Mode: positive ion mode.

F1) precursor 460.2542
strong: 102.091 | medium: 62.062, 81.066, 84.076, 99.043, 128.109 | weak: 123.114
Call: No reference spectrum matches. Ranked ion formulas (unconfirmed): C22H38NO9+, score 0.17. Observed at 12.9 min.

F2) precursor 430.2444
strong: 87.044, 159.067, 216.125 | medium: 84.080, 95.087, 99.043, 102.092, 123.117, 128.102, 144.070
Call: Ion formula C21H36NO8+; adduct and structure open. A better scan would help confirm this. Confidence 0.96. Observed at 13.2 min.

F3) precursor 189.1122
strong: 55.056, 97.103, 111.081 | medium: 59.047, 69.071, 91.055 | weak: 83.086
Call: Tentative composition C9H17O4+. The call may need more than this one scan. Observed at 13.3 min.

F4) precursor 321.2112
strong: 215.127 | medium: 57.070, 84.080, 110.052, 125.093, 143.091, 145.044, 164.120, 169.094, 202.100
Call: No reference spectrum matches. No confident formula. By mass alone: 84.080 C5H10N+, 57.070 C4H9+. Often a marker: 84.080 (lysine or pipecolate immonium); isomers are possible. Observed at 16.2 min.

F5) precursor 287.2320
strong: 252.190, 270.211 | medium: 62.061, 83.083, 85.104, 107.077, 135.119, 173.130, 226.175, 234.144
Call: Tentative composition C15H31N2O3+. A better scan would help confirm this. Some main peaks are unassigned, so the spectrum may be mixed. Observed at 16.3 min.

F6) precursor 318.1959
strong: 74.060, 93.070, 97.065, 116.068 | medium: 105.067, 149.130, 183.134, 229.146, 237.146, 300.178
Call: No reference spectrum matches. No confident formula. By mass alone: 93.070 C7H9+, 74.060 C3H8NO+. Observed at 16.5 min.

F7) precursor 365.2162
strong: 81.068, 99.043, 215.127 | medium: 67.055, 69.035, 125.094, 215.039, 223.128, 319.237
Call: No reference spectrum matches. No confident formula. By mass alone: 69.035 C4H5O+, 67.055 C5H7+. Observed at 16.9 min.

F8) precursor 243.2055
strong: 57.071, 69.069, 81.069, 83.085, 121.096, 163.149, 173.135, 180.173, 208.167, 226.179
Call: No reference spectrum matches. No confident formula. Mass differences fit H2O + NH3 to 208.167. By mass alone: 121.096 C4H13N2O2+, 83.085 C6H11+, 69.069 C5H9+, 57.071 C4H9+. Observed at 17.0 min.

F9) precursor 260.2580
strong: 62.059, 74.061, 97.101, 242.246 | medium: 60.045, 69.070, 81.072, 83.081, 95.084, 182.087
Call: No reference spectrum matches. No confident formula. Mass differences fit H2O to 242.246. By mass alone: 62.059 C2H8NO+, 60.045 C2H6NO+. Observed at 18.1 min.

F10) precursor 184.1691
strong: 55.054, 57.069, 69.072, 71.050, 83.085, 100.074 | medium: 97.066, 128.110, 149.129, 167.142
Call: Ion formula C11H22NO+; adduct and structure open. A better scan would help confirm this. Confidence 0.93. Observed at 18.1 min.

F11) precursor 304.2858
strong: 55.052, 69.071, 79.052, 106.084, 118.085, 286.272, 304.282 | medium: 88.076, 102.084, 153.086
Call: Ion formula C17H38NO3+; adduct and structure open. A better scan would help confirm this. Observed at 18.2 min.

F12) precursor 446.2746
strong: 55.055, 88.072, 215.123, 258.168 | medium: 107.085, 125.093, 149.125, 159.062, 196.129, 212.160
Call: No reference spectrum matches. No confident formula. By mass alone: 107.085 C8H11+, 55.055 C4H7+. Observed at 18.2 min.

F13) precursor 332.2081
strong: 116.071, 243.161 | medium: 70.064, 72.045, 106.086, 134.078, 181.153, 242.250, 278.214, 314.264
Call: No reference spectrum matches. Ranked ion formulas (unconfirmed): C16H30NO6+, score 0.47. By mass alone: 116.071 C5H10NO2+, 106.086 C4H12NO2+, 72.045 C3H6NO+, 70.064 C4H8N+. Observed at 18.8 min.

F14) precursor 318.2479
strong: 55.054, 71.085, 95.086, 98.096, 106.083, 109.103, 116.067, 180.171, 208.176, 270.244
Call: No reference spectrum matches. No confident formula. Mass differences fit CH4S to 270.244. By mass alone: 98.096 C6H12N+, 95.086 C7H11+, 71.085 C5H11+, 55.054 C4H7+. Observed at 18.9 min.

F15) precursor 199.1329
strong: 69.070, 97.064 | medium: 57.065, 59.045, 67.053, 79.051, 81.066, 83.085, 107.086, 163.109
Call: Ion C11H19O3+, likely [M+H]+ of C11H18O3; structure open. Confidence 0.72. Observed at 18.9 min.

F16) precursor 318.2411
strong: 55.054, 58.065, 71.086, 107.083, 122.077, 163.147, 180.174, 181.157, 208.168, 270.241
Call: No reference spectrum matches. No confident formula. By mass alone: 71.086 C5H11+, 58.065 C3H8N+, 55.054 C4H7+. Observed at 18.9 min.

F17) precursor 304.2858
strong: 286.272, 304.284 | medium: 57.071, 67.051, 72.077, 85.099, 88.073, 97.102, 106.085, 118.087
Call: Ion C17H38NO3+, likely [M+H]+ of C17H37NO3; structure open. Likely class: Organonitrogen compounds. Confidence 0.89. Observed at 19.1 min.
Possible structures for C17H37NO3 [M+H]+ (probability): CCCCCCCCCCCC(O)CN(CCO)CCO (in silico), p=14%; CCCCCCCCCC(O)CCCN(CCO)CCO (in silico), p=3%; none of these, p=83%

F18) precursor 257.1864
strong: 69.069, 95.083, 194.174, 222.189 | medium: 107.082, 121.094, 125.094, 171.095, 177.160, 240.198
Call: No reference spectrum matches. No confident formula. By mass alone: 69.069 C5H9+. Observed at 19.2 min.

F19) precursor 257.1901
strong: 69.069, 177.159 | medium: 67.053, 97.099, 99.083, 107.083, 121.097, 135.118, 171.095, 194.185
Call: Tentative composition C18H25O+. Some main peaks are unassigned, so the spectrum may be mixed. Observed at 19.2 min.

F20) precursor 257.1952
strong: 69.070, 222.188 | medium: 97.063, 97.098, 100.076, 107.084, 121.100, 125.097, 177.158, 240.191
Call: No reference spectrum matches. No confident formula. By mass alone: 125.097 C8H13O+, 69.070 C5H9+. Observed at 19.3 min.

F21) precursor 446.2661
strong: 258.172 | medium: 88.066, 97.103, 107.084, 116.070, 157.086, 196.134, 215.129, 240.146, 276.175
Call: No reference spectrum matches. Ranked ion formulas (unconfirmed): C20H42NNaO6P+, score 0.16. By mass alone: 116.070 C5H10NO2+. Observed at 19.5 min.

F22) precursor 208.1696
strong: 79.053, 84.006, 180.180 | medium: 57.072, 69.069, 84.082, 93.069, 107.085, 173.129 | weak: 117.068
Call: Tentative composition C13H22NO+. Some main peaks are unassigned, so the spectrum may be mixed. Observed at 20.0 min.

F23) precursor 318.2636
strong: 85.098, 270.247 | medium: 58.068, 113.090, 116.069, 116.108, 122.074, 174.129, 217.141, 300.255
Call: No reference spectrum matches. No confident formula. By mass alone: 116.108 C6H14NO+, 116.069 C5H10NO2+. Observed at 20.3 min.

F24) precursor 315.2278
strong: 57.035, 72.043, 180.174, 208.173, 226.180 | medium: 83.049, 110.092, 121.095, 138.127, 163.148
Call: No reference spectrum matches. No confident formula. By mass alone: 163.148 C12H19+. Observed at 20.3 min.

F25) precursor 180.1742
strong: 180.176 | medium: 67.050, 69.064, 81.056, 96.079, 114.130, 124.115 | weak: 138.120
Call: Tentative composition C12H22N+. Observed at 20.4 min.

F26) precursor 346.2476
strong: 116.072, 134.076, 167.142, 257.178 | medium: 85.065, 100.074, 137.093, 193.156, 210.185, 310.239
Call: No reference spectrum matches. Ranked ion formulas (unconfirmed): C20H32N3O2+, score 0.14. By mass alone: 116.072 C5H10NO2+. Observed at 20.6 min.

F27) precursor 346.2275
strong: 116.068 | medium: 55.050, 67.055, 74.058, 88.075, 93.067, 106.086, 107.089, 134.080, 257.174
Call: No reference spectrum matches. No confident formula. By mass alone: 134.080 C5H12NO3+, 106.086 C4H12NO2+, 88.075 C4H10NO+, 67.055 C5H7+. Observed at 20.7 min.

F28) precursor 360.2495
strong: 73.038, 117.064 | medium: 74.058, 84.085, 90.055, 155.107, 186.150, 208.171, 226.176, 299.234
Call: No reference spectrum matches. No confident formula. By mass alone: 155.107 C9H15O2+, 90.055 C3H8NO2+, 73.038 C2H5N2O+. Observed at 21.5 min.

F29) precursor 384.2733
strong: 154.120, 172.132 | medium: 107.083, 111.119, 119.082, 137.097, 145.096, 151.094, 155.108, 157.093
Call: Tentative composition C21H38NO5+. A better scan would help confirm this. Some main peaks are unassigned, so the spectrum may be mixed. Observed at 22.3 min.

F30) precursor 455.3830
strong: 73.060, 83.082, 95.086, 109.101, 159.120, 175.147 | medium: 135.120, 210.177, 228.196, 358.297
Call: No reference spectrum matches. No confident formula. By mass alone: 109.101 C8H13+, 95.086 C7H11+. Observed at 22.6 min.

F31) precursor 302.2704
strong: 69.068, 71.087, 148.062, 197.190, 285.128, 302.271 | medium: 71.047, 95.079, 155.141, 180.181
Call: Tentative composition C17H36NO3+. Some main peaks are unassigned, so the spectrum may be mixed. Observed at 22.9 min.

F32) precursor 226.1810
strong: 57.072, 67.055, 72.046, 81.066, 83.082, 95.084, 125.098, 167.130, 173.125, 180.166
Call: Tentative composition C13H24NO2+. Some main peaks are unassigned, so the spectrum may be mixed. Observed at 23.0 min.

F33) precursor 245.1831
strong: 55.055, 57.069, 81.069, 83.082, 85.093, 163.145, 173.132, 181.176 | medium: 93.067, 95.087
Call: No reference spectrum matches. No confident formula. Observed at 23.5 min.

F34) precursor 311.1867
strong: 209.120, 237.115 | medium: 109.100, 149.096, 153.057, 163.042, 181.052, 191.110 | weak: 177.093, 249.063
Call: Tentative composition C17H27O5+. A better scan would help confirm this. Some main peaks are unassigned, so the spectrum may be mixed. Observed at 24.6 min.

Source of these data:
MS platform: 6530A Q-TOF LC/MS
Run type: pooled QC
Project: Vibrio cholerae in planktonic and biofilm growth modes exposed to Ag nanoparticles
Tags: vibrio cholerae, silver nanoparticles, planktonic, biofilm
MassIVE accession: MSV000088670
